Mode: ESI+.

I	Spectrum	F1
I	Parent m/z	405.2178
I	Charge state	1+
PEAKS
{71.085, 8} <C5H11+>;
{265.061, 87} <C13H14O4P+ loss of C10H20>;
{266.064, 10};
{335.139, 100} <C18H24O4P+ loss of C5H10>;
{336.142, 17};
{405.217, 32} <precursor>
$$$$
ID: C23H34O4P+; most likely C23H33O4P as [M+H]+. No structure assigned. Likely class: Organic phosphoric acids and derivatives. RT = 11.2 min.
Ranked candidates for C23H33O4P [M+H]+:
CCC(C)(C)c1ccc(OP(=O)(OC)Oc2ccc(C(C)(C)CC)cc2)cc1 (in silico) 0.17
other 0.83

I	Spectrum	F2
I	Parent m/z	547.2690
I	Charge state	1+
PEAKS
{476.211, 1};
{487.249, 1};
{488.256, 1};
{491.240, 1} <C31H31N4O2+ loss of C3H4O>;
{492.243, 1};
{504.248, 1} <C32H32N4O2+•>;
{505.252, 1};
{515.241, 2} <C33H31N4O2+ loss of CH4O>;
{516.248, 3} <C33H32N4O2+•>;
{517.254, 2};
{518.261, 1};
{519.273, 3} <C33H35N4O2+ loss of CO>;
{520.275, 2};
{532.243, 2} <C33H32N4O3+•>;
{533.247, 1};
{547.268, 100} <precursor>
$$$$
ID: Best ion formula, uncertain: C34H35N4O3+. RT = 11.3 min.
Ranked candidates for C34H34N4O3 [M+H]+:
C=CC1=C(C)C2=NC1=CC1=NC(=CC3=C(C)C4=C(O)C5(OC)C(=O)CCC6C(=C5C4=N3)NC(=C2)C6C)C(CC)=C1C 0.45
other 0.55

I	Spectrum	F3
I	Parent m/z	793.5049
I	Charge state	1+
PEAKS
{129.054, 1};
{201.111, 1} <C10H17O4+>;
{235.032, 1};
{279.059, 5};
{313.235, 7} <C18H33O4+>;
{314.239, 1};
{323.084, 9};
{337.268, 1};
{355.279, 1};
{367.110, 6};
{376.371, 1};
{399.305, 7} <C21H44NaO5+>;
{400.311, 1};
{401.214, 1};
{425.318, 1};
{443.332, 8} <C23H48NaO6+>;
{444.333, 2};
{479.267, 2};
{481.274, 22} <C24H42NaO8+>;
{482.277, 5};
{487.358, 4};
{488.356, 1};
{523.297, 1};
{535.320, 11} <C28H48NaO8+>;
{536.321, 2};
{681.377, 6} <C34H58NaO12+ loss of C8H16>;
{682.369, 2};
{793.500, 100} <precursor>
$$$$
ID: C42H74NaO12+; most likely C42H74O12 as [M+Na]+. No structure assigned. This scan alone may not settle the call. RT = 11.4 min

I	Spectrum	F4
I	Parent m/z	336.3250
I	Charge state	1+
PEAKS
{69.069, 6} <C5H9+>;
{81.069, 17} <C6H9+>;
{83.085, 14} <C6H11+>;
{95.085, 25} <C7H11+>;
{97.100, 19} <C7H13+>;
{109.100, 22} <C8H13+>;
{111.116, 10} <C8H15+>;
{114.090, 9} <C6H12NO+>;
{121.100, 11} <C9H13+>;
{123.116, 17} <C9H15+>;
{128.106, 9} <C7H14NO+>;
{133.100, 9} <C10H13+>;
{135.116, 14} <C10H15+>;
{137.132, 11} <C10H17+ loss of C12H25NO>;
{142.122, 10} <C8H16NO+ loss of C14H26>;
{147.116, 11} <C11H15+ loss of C11H27NO>;
{149.132, 10} <C11H17+ loss of C11H25NO>;
{151.147, 7} <C11H19+ loss of C11H23NO>;
{156.137, 7} <C9H18NO+ loss of C13H24>;
{161.132, 11} <C12H17+ loss of C10H25NO>;
{163.147, 7} <C12H19+ loss of C10H23NO>;
{175.147, 11} <C13H19+ loss of C9H23NO>;
{189.163, 7};
{219.209, 8} <C16H27+ loss of C6H15NO>;
{221.225, 8} <C16H29+ loss of C6H13NO>;
{301.287, 66} <C22H37+ loss of H2O + NH3>;
{319.298, 100} <C22H39O+ loss of NH3>;
{336.324, 67} <precursor>
$$$$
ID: Ion formula C22H42NO+; adduct and structure open. RT = 11.4 min

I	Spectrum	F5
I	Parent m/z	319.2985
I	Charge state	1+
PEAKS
{63.034, 4};
{70.988, 4};
{71.085, 4} <C5H11+>;
{77.006, 4};
{81.069, 9} <C6H9+>;
{89.059, 5};
{95.085, 14} <C7H11+>;
{109.101, 12} <C8H13+>;
{110.973, 4};
{121.101, 5} <C9H13+ loss of C13H26O>;
{122.932, 4};
{123.117, 9} <C9H15+ loss of C13H24O>;
{137.133, 4} <C10H17+ loss of C12H22O>;
{143.854, 4};
{170.076, 4};
{195.111, 6};
{227.149, 5};
{249.183, 5};
{252.199, 4};
{290.330, 5};
{292.319, 5};
{301.288, 9} <C22H37+ loss of H2O>;
{319.297, 100} <precursor>
$$$$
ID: Best ion formula, uncertain: C22H39O+. RT = 11.5 min

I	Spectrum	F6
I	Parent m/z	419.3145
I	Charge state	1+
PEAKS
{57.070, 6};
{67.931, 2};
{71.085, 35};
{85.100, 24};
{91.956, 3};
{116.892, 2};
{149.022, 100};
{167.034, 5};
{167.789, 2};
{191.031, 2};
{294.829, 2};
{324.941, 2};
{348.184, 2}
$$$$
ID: Candidate ion formulas, none certain: C26H43O4+ 0.90. If right, neutral C26H42O4, [M+H]+. Assuming C26H43O4+: fragment formulas: 167.034 C8H7O4+, 149.022 C8H5O3+, 85.100 C6H13+, 71.085 C5H11+, 57.070 C4H9+. RT = 11.6 min

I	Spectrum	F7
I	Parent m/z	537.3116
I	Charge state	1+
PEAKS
{71.085, 8} <C5H11+>;
{327.076, 32} <C18H16O4P+>;
{328.080, 6};
{397.154, 76} <C23H26O4P+ loss of C10H20>;
{398.158, 20};
{399.161, 2};
{467.232, 100} <C28H36O4P+ loss of C5H10>;
{468.235, 35};
{469.238, 4};
{537.310, 46} <precursor>
$$$$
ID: Tentatively tris[4-(2-methylbutan-2-yl)phenyl] phosphate, CCC(C)(C)c1ccc(OP(=O)(Oc2ccc(C(C)(C)CC)cc2)Oc2ccc(C(C)(C)CC)cc2)cc1 or a related isomer (C33H45O4P, [M+H]+). RT = 11.7 min.
Ranked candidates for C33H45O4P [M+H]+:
tris[4-(2-methylbutan-2-yl)phenyl] phosphate, CCC(C)(C)c1ccc(OP(=O)(Oc2ccc(C(C)(C)CC)cc2)Oc2ccc(C(C)(C)CC)cc2)cc1 0.42
tris[2-(2-methylbutan-2-yl)phenyl] phosphate, CCC(C)(C)c1ccccc1OP(=O)(Oc1ccccc1C(C)(C)CC)Oc1ccccc1C(C)(C)CC 0.10
other 0.48

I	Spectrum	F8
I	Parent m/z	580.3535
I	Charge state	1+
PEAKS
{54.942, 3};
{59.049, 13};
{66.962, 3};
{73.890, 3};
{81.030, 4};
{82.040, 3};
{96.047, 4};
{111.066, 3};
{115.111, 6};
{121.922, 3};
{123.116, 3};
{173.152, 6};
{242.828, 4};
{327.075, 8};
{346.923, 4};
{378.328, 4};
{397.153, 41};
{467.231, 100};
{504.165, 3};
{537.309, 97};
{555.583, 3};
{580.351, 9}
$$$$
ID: Small ions: 115.111 C7H15O+, 59.049 C3H7O+. RT = 11.7 min

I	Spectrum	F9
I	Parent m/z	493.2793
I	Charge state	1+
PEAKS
{50.058, 5};
{65.095, 5};
{72.986, 5};
{146.121, 6};
{162.109, 5};
{163.045, 5};
{207.053, 5};
{238.013, 6};
{362.694, 5};
{371.673, 5};
{413.321, 100} <C22H46NaO5+ loss of SO3>;
{423.446, 6};
{437.490, 5};
{493.280, 23} <precursor>
$$$$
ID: C22H46NaO8S+; most likely C22H46O8S as [M+Na]+. No structure assigned. This scan alone may not settle the call. RT = 11.8 min

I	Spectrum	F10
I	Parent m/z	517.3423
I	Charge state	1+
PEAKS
{57.069, 2};
{71.085, 9} <C5H11+>;
{85.100, 7} <C6H13+>;
{189.030, 3};
{265.061, 100} <C13H14O4P+>;
{391.201, 80} <C22H32O4P+ loss of C9H18>
$$$$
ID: Best ion formula, uncertain: C31H50O4P+. Likely class: Organic phosphoric acids and derivatives. RT = 11.9 min

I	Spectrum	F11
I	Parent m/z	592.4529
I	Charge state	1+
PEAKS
{281.207, 1};
{334.233, 77} <C18H33NNaO3+>;
{335.237, 14};
{592.451, 100} <precursor>
$$$$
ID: C33H63NNaO6+; most likely C33H63NO6 as [M+Na]+. No structure assigned. Likely class: Carboxylic acids and derivatives. RT = 12.0 min.
Ranked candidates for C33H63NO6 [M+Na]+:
CC(C)CCCCCCCCCCC(CC(=O)NCC(=O)O)OC(=O)CC(O)CCCCCCCCCC(C)C (in silico) 0.12
COC(=O)CNC(=O)CC(CCCCCCCCCC(C)C)OC(=O)CC(O)CCCCCCCCCC(C)C (in silico) 0.05
other 0.83

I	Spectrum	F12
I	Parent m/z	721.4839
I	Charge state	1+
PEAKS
{69.997, 2};
{75.979, 2};
{76.913, 2};
{116.011, 3};
{125.095, 4} <C8H13O+>;
{159.985, 3};
{203.126, 8} <C10H19O4+>;
{225.108, 41} <C10H18NaO4+>;
{252.821, 3};
{262.961, 2};
{285.240, 4} <C17H33O3+>;
{304.271, 3};
{363.388, 3};
{395.382, 3};
{397.272, 21};
{443.258, 5} <C21H40NaO8+>;
{444.515, 3};
{453.665, 3};
{465.242, 55} <C23H38NaO8+>;
{469.275, 37} <C23H42NaO8+>;
{493.277, 15};
{495.667, 3};
{497.375, 10};
{519.362, 96} <C29H52NaO6+>;
{569.156, 2};
{650.811, 3};
{668.144, 3};
{721.482, 100} <precursor>
$$$$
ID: Best ion formula, uncertain: C39H70NaO10+. RT = 12.1 min

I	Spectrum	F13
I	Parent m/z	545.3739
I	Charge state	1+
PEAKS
{71.087, 1};
{106.969, 1};
{189.027, 2};
{265.061, 7} <C13H14O4P+>;
{268.048, 1};
{335.139, 48} <C18H24O4P+>;
{388.961, 1};
{405.217, 100} <C23H34O4P+ loss of C10H20>;
{420.684, 1};
{475.292, 10}
$$$$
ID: C33H54O4P+; most likely C33H53O4P as [M+H]+. No structure assigned. RT = 12.2 min.
Ranked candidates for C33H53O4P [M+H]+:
CCC(C)(C)c1ccc(OP(=O)(OC)Oc2ccc(C(C)(C)CC)cc2C(C)(C)CC)c(C(C)(C)CC)c1 (in silico) 0.17
other 0.83

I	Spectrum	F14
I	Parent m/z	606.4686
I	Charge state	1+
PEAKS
{281.205, 1};
{334.233, 7} <C18H33NNaO3+>;
{335.236, 1};
{348.249, 62} <C19H35NNaO3+>;
{349.252, 7};
{606.467, 100} <precursor>
$$$$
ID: Best ion formula, uncertain: C34H65NNaO6+. RT = 12.4 min

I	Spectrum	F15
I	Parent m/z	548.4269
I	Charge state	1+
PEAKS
{320.218, 23} <C17H31NNaO3+>;
{321.221, 3};
{334.232, 1};
{548.425, 100} <precursor>
$$$$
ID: C31H59NNaO5+; most likely C31H59NO5 as [M+Na]+. No structure assigned. RT = 12.5 min.
Ranked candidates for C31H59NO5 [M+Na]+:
2-(8-tetradecanoyloxypentadecanoylamino)acetic acid, CCCCCCCCCCCCCC(=O)OC(CCCCCCC)CCCCCCC(=O)NCC(=O)O 0.18
5-dodecoxy-5-oxo-2-(tetradecanoylamino)pentanoic acid, CCCCCCCCCCCCCC(=O)NC(CCC(=O)OCCCCCCCCCCCC)C(=O)O 0.05
CC(C)CCCCCCCCCCC(=O)OC(CCCCCCCCCC(C)C)CC(=O)NCC(=O)O (in silico) 0.05
CCCCCCCCCCCCCC(=O)OC(CCCCCCCCCCCC)CC(=O)NCC(=O)O (in silico) 0.04
other 0.68

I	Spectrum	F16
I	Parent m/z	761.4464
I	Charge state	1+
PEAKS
{70.056, 1};
{118.863, 1};
{126.150, 1};
{149.020, 4};
{185.026, 1};
{211.093, 2};
{230.992, 8};
{238.926, 2};
{249.003, 9} <C6H10NaO7S+>;
{285.241, 9} <C17H33O3+>;
{286.345, 1};
{307.222, 5} <C17H32NaO3+>;
{320.987, 1};
{325.233, 50} <C17H34NaO4+>;
{326.236, 9};
{333.146, 1};
{341.048, 2};
{496.091, 1};
{505.337, 3};
{535.430, 100} <C31H60NaO5+>;
{536.433, 37};
{551.240, 4};
{577.440, 1};
{595.240, 1};
{668.429, 1};
{672.332, 1};
{726.004, 1};
{727.100, 2}
$$$$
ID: A weak lead: SQDG 28:0, C37H70O12S, [M+Na]+. RT = 12.6 min

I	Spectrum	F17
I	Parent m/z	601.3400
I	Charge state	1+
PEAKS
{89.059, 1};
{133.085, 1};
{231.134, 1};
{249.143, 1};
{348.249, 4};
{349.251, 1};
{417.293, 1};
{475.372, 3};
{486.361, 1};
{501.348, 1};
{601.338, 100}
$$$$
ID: Ion formula C36H51NaO4P+; adduct and structure open. Another ion of the same compound would help confirm this. RT = 12.6 min

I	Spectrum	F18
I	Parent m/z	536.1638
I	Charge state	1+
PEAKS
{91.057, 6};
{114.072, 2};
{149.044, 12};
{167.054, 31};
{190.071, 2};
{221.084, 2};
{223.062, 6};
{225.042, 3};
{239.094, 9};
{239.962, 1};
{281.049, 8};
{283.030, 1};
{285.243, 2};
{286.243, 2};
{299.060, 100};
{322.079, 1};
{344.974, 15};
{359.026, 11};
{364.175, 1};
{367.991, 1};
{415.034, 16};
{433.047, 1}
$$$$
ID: Likely siloxane background ion. RT = 12.6 min

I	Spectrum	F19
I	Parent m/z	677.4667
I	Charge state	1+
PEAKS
{71.084, 2};
{321.123, 2};
{327.075, 1};
{391.201, 2};
{397.154, 11} <C23H26O4P+>;
{467.231, 51} <C28H36O4P+>;
{537.309, 100} <C33H46O4P+ loss of C10H20>;
{607.387, 6} <C38H56O4P+ loss of C5H10>;
{677.468, 2} <precursor>
$$$$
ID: Best ion formula, uncertain: C43H66O4P+. RT = 12.8 min.
Ranked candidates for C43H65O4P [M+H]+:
CCC(C)(C)c1ccc(OP(=O)(Oc2ccc(C(C)(C)CC)cc2C(C)(C)CC)Oc2ccc(C(C)(C)CC)cc2C(C)(C)CC)cc1 (in silico) 0.17
other 0.83

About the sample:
Source given for the study: environmental samples
MS platform: LTQ Orbitrap Elite
Material: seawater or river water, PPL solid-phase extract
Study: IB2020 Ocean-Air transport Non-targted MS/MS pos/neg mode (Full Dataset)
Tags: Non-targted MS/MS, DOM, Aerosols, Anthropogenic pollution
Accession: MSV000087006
